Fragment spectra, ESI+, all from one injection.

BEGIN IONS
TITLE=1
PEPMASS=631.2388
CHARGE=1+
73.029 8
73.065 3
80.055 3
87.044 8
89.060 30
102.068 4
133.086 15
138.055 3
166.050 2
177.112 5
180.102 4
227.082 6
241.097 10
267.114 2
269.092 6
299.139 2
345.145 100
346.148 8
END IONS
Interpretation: Fragments with one fitting formula: 89.060 C4H9O2+, 87.044 C4H7O2+, 73.029 C3H5O2+. Possible markers: 89.060 (polyethylene glycol unit). Candidate ion formulas, none certain: C33H35N4O9+ 0.09. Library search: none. Observed at 4.7 min.

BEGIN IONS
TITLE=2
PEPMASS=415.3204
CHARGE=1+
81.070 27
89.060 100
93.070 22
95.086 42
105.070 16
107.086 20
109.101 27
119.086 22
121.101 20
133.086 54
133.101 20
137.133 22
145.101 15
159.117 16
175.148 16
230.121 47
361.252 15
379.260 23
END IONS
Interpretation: C27H43O3+; most likely C27H42O3 as [M+H]+. No structure assigned. (p = 0.73). Observed at 4.8 min.
Assigned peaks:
- 175.148: C13H19+
- 159.117: C12H15+
- 145.101: C11H13+
- 137.133: C10H17+
- 119.086: C9H11+
- 109.101: C8H13+
- 107.086: C8H11+
- 105.070: C8H9+
- 95.086: C7H11+
- 93.070: C7H9+
- 81.070: C6H9+

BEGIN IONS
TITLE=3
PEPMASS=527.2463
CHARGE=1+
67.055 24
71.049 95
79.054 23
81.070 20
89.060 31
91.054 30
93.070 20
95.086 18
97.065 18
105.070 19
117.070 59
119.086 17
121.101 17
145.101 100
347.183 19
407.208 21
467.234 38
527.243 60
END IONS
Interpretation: Precursor loses C6H12O6 to 347.183. Fragments with one fitting formula: 145.101 C11H13+, 119.086 C9H11+, 117.070 C9H9+, 105.070 C8H9+, 97.065 C6H9O+, 95.086 C7H11+, 93.070 C7H9+, 91.054 C7H7+, 89.060 C4H9O2+, 81.070 C6H9+, 79.054 C6H7+, 71.049 C4H7O+, 67.055 C5H7+. Possible markers: 91.054 (benzyl or tropylium), 89.060 (polyethylene glycol unit). Formula: undetermined. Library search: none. Observed at 4.8 min.

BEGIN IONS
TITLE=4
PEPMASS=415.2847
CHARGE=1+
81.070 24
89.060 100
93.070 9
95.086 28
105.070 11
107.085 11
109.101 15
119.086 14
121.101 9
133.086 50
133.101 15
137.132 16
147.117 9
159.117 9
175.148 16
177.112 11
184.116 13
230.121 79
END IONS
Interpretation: Best ion formula, uncertain: C26H39O4+. A better scan would help confirm this. (p = 0.75). Observed at 4.8 min.
Assigned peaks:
- 175.148: C13H19+
- 159.117: C12H15+
- 147.117: C11H15+
- 137.132: C10H17+
- 119.086: C9H11+
- 109.101: C8H13+
- 107.085: C8H11+
- 105.070: C8H9+
- 95.086: C7H11+
- 93.070: C7H9+
- 81.070: C6H9+

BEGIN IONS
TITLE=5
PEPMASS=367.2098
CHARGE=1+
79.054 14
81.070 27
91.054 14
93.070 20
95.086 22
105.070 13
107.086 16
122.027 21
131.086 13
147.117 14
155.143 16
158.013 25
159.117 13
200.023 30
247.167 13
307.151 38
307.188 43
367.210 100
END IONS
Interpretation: Fragments with one fitting formula: 159.117 C12H15+, 155.143 C10H19O+, 147.117 C11H15+, 131.086 C10H11+, 107.086 C8H11+, 105.070 C8H9+, 95.086 C7H11+, 93.070 C7H9+, 91.054 C7H7+, 81.070 C6H9+, 79.054 C6H7+. Possible markers: 91.054 (benzyl or tropylium). Formula: undetermined. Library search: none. Observed at 4.8 min.

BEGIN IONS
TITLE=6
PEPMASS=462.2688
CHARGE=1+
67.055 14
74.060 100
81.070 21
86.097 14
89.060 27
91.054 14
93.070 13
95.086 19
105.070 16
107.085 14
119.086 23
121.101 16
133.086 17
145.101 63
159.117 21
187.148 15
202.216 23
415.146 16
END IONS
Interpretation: Best ion formula, uncertain: C26H40NO4S+. The call may need more than this one scan. (p = 0.50). Observed at 4.8 min.
Assigned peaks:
- 202.216: C12H28NO+
- 187.148: C14H19+
- 159.117: C12H15+
- 145.101: C11H13+
- 119.086: C9H11+
- 107.085: C8H11+
- 105.070: C8H9+
- 95.086: C7H11+
- 93.070: C7H9+
- 91.054: C7H7+
- 86.097: C5H12N+
- 81.070: C6H9+
- 74.060: C3H8NO+
- 67.055: C5H7+

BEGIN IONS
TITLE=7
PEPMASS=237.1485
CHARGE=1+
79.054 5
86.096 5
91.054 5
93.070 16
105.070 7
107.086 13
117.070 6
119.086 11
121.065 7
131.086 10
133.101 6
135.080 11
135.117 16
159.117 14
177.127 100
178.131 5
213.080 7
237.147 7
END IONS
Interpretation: C14H21O3+; most likely C14H20O3 as [M+H]+. No structure assigned. (p = 0.81). Observed at 4.8 min.
Assigned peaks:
- 237.147: C14H21O3+ precursor
- 177.127: C12H17O+ loss of C2H4O2
- 159.117: C12H15+ loss of C2H6O3
- 135.117: C10H15+
- 135.080: C9H11O+
- 131.086: C10H11+
- 121.065: C8H9O+
- 119.086: C9H11+
- 117.070: C9H9+
- 107.086: C8H11+
- 105.070: C8H9+
- 93.070: C7H9+
- 91.054: C7H7+
- 79.054: C6H7+

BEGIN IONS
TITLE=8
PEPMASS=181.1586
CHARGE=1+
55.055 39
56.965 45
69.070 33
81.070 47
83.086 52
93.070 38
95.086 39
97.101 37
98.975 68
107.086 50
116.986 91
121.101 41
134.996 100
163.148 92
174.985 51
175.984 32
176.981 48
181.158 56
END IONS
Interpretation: Precursor loses H2O to 163.148. Fragments with one fitting formula: 163.148 C12H19+, 107.086 C8H11+, 97.101 C7H13+, 95.086 C7H11+, 93.070 C7H9+, 83.086 C6H11+, 81.070 C6H9+, 69.070 C5H9+, 55.055 C4H7+. Formula: undetermined. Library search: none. Observed at 4.8 min.

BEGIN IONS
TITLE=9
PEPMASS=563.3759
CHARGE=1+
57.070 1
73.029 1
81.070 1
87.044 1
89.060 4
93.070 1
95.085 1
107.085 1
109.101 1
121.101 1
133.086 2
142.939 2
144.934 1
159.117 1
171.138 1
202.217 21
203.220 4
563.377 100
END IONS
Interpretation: The ion is C27H56NaO10+. Another ion of the same compound would help confirm this. Observed at 4.8 min.

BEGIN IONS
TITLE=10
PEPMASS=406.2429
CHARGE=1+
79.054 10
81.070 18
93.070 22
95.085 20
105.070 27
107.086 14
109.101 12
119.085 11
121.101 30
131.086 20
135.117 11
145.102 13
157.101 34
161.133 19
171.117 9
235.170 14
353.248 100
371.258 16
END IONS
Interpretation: C19H36NO8+; most likely C19H32O8 as [M+NH4]+. No structure assigned. (p = 0.76). Observed at 4.8 min.
Assigned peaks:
- 171.117: C13H15+
- 161.133: C12H17+
- 157.101: C12H13+
- 145.102: C11H13+
- 135.117: C10H15+
- 131.086: C10H11+
- 119.085: C9H11+
- 109.101: C8H13+
- 107.086: C8H11+
- 105.070: C8H9+
- 95.085: C7H11+
- 93.070: C7H9+
- 81.070: C6H9+
- 79.054: C6H7+

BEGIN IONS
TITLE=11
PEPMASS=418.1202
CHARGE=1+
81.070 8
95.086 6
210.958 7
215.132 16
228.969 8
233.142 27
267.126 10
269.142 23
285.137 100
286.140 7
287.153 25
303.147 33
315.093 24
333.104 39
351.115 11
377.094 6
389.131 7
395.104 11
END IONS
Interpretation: Reads as metal adduct ion. (p = 0.57). Observed at 4.8 min.

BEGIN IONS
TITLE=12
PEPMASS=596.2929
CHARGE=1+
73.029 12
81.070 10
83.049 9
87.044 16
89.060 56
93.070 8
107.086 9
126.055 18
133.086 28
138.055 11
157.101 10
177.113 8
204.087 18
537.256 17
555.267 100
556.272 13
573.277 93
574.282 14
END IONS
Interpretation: Fragments with one fitting formula: 157.101 C12H13+, 138.055 C7H8NO2+, 126.055 C6H8NO2+, 107.086 C8H11+, 93.070 C7H9+, 89.060 C4H9O2+, 87.044 C4H7O2+, 83.049 C5H7O+, 81.070 C6H9+, 73.029 C3H5O2+. Possible markers: 89.060 (polyethylene glycol unit). Formula: undetermined. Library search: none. Observed at 4.8 min.

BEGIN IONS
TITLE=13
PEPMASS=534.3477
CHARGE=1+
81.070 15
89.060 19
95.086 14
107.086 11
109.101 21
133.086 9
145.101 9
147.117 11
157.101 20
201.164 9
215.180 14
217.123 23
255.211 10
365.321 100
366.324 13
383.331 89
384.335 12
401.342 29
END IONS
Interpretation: Best ion formula, uncertain: C27H52NO7S+. A better scan would help confirm this. Observed at 4.9 min.

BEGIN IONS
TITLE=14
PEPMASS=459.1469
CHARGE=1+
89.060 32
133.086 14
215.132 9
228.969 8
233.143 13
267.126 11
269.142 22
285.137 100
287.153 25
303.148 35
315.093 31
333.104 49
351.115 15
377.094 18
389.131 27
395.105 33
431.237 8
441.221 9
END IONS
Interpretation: Fragments with one fitting formula: 89.060 C4H9O2+. Possible markers: 89.060 (polyethylene glycol unit). Formula: undetermined. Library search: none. Observed at 4.9 min.

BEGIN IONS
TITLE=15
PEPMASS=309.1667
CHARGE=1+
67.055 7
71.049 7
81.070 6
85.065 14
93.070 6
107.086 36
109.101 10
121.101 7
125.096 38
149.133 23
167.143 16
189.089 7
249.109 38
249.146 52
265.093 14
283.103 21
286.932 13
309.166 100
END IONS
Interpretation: Best ion formula, uncertain: C15H26NaO5+. A better scan would help confirm this. (p = 0.66). Observed at 4.9 min.
Assigned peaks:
- 309.166: C15H26NaO5+ precursor
- 249.146: C13H22NaO3+ loss of C2H4O2
- 249.109: C12H18NaO4+ loss of C3H8O
- 189.089: C10H14NaO2+
- 167.143: C11H19O+
- 149.133: C11H17+
- 125.096: C8H13O+
- 109.101: C8H13+
- 107.086: C8H11+
- 93.070: C7H9+
- 85.065: C5H9O+
- 81.070: C6H9+
- 71.049: C4H7O+
- 67.055: C5H7+

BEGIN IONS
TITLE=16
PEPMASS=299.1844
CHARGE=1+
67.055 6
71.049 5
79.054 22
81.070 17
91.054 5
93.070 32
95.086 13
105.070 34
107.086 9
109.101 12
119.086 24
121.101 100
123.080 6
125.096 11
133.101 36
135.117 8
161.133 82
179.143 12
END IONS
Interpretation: C16H27O5+; most likely C16H26O5 as [M+H]+. No structure assigned. (p = 0.75). Observed at 4.9 min.
Assigned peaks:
- 179.143: C12H19O+
- 161.133: C12H17+
- 135.117: C10H15+
- 125.096: C8H13O+
- 123.080: C8H11O+
- 119.086: C9H11+
- 109.101: C8H13+
- 107.086: C8H11+
- 105.070: C8H9+
- 95.086: C7H11+
- 93.070: C7H9+
- 91.054: C7H7+
- 81.070: C6H9+
- 79.054: C6H7+
- 71.049: C4H7O+
- 67.055: C5H7+

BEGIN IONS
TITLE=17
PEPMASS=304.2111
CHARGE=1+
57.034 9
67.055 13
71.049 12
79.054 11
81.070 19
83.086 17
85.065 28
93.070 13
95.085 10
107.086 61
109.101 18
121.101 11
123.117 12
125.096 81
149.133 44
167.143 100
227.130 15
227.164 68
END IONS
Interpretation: C15H30NO5+; most likely C15H26O5 as [M+NH4]+. No structure assigned. (p = 0.79). Observed at 4.9 min.
Assigned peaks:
- 227.164: C13H23O3+ loss of C2H7NO2
- 167.143: C11H19O+
- 149.133: C11H17+
- 125.096: C8H13O+
- 123.117: C9H15+
- 109.101: C8H13+
- 107.086: C8H11+
- 95.085: C7H11+
- 93.070: C7H9+
- 85.065: C5H9O+
- 83.086: C6H11+
- 81.070: C6H9+
- 79.054: C6H7+
- 71.049: C4H7O+
- 67.055: C5H7+
- 57.034: C3H5O+

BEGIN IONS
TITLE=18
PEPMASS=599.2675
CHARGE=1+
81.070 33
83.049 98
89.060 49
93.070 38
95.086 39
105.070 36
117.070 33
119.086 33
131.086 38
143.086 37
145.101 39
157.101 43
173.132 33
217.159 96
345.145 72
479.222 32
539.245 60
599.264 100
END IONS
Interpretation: Best ion formula, uncertain: C27H44NaO13+. Another ion of the same compound would help confirm this. (p = 0.65). Observed at 4.9 min.
Assigned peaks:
- 599.264: C27H44NaO13+ precursor
- 539.245: C25H40NaO11+ loss of C2H4O2
- 217.159: C15H21O+
- 173.132: C13H17+
- 157.101: C12H13+
- 145.101: C11H13+
- 143.086: C11H11+
- 131.086: C10H11+
- 119.086: C9H11+
- 117.070: C9H9+
- 105.070: C8H9+
- 95.086: C7H11+
- 93.070: C7H9+
- 89.060: C4H9O2+
- 83.049: C5H7O+
- 81.070: C6H9+

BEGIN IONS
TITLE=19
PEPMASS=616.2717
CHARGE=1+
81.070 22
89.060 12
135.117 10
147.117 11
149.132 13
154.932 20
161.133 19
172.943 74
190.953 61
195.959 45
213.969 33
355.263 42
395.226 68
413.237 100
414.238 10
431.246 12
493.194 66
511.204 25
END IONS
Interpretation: Fragments with one fitting formula: 161.133 C12H17+, 149.132 C11H17+, 147.117 C11H15+, 135.117 C10H15+, 89.060 C4H9O2+, 81.070 C6H9+. Formula: undetermined. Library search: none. Observed at 4.9 min.

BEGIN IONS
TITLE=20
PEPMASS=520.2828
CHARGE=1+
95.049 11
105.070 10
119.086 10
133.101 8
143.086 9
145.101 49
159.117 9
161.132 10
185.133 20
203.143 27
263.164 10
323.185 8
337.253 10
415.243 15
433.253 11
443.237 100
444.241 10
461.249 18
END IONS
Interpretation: Fragments with one fitting formula: 161.132 C12H17+, 159.117 C12H15+, 145.101 C11H13+, 143.086 C11H11+, 119.086 C9H11+, 105.070 C8H9+, 95.049 C6H7O+. Formula: undetermined. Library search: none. Observed at 4.9 min.

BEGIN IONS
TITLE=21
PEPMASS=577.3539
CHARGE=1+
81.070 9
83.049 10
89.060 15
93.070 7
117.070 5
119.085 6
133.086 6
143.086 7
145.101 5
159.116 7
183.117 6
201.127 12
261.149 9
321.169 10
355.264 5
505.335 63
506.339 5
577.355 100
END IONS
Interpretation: Fragments with one fitting formula: 159.116 C12H15+, 145.101 C11H13+, 143.086 C11H11+, 119.085 C9H11+, 117.070 C9H9+, 93.070 C7H9+, 89.060 C4H9O2+, 83.049 C5H7O+, 81.070 C6H9+. Possible markers: 89.060 (polyethylene glycol unit). Candidate ion formulas, none certain: C33H53O6S+ 0.31. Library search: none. Observed at 4.9 min.

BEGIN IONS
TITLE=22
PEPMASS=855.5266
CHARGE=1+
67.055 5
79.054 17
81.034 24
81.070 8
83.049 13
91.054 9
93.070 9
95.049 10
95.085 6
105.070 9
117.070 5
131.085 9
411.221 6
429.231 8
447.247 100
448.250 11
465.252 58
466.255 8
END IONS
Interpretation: Fragments with one fitting formula: 131.085 C10H11+, 117.070 C9H9+, 105.070 C8H9+, 95.085 C7H11+, 95.049 C6H7O+, 93.070 C7H9+, 91.054 C7H7+, 83.049 C5H7O+, 81.070 C6H9+, 81.034 C5H5O+, 79.054 C6H7+, 67.055 C5H7+. Formula: undetermined. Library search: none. Observed at 4.9 min.

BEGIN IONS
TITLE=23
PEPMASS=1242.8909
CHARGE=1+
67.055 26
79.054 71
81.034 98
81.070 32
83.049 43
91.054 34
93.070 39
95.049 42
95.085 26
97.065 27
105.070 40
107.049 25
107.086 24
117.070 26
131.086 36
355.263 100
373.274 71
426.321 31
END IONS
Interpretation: Fragments with one fitting formula: 131.086 C10H11+, 117.070 C9H9+, 107.086 C8H11+, 107.049 C7H7O+, 105.070 C8H9+, 97.065 C6H9O+, 95.085 C7H11+, 95.049 C6H7O+, 93.070 C7H9+, 91.054 C7H7+, 83.049 C5H7O+, 81.070 C6H9+, 81.034 C5H5O+, 79.054 C6H7+, 67.055 C5H7+. Possible markers: 91.054 (benzyl or tropylium). Formula: undetermined. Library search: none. Observed at 4.9 min.

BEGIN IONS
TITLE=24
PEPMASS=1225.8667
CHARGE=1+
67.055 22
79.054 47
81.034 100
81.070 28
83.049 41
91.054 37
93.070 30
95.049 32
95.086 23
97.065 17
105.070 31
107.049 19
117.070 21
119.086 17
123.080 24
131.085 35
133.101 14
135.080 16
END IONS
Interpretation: Fragments with one fitting formula: 135.080 C9H11O+, 131.085 C10H11+, 123.080 C8H11O+, 119.086 C9H11+, 117.070 C9H9+, 107.049 C7H7O+, 105.070 C8H9+, 97.065 C6H9O+, 95.086 C7H11+, 95.049 C6H7O+, 93.070 C7H9+, 91.054 C7H7+, 83.049 C5H7O+, 81.070 C6H9+, 81.034 C5H5O+, 79.054 C6H7+, 67.055 C5H7+. Possible markers: 91.054 (benzyl or tropylium). Formula: undetermined. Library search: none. Observed at 4.9 min.

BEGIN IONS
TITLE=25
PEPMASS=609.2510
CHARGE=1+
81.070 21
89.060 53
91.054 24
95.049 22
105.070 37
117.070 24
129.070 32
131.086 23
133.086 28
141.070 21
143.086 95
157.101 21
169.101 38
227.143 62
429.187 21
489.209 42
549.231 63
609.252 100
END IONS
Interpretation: C28H42NaO13+; most likely C28H42O13 as [M+Na]+. No structure assigned. (p = 0.84). Observed at 5.0 min.
Assigned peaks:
- 609.252: C28H42NaO13+ precursor
- 549.231: C26H38NaO11+ loss of C2H4O2
- 489.209: C24H34NaO9+
- 429.187: C22H30NaO7+
- 227.143: C16H19O+
- 169.101: C13H13+
- 157.101: C12H13+
- 143.086: C11H11+
- 141.070: C11H9+
- 131.086: C10H11+
- 129.070: C10H9+
- 117.070: C9H9+
- 105.070: C8H9+
- 95.049: C6H7O+
- 91.054: C7H7+
- 89.060: C4H9O2+
- 81.070: C6H9+

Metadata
Species: Homo sapiens
Instrument: Q Exactive
Study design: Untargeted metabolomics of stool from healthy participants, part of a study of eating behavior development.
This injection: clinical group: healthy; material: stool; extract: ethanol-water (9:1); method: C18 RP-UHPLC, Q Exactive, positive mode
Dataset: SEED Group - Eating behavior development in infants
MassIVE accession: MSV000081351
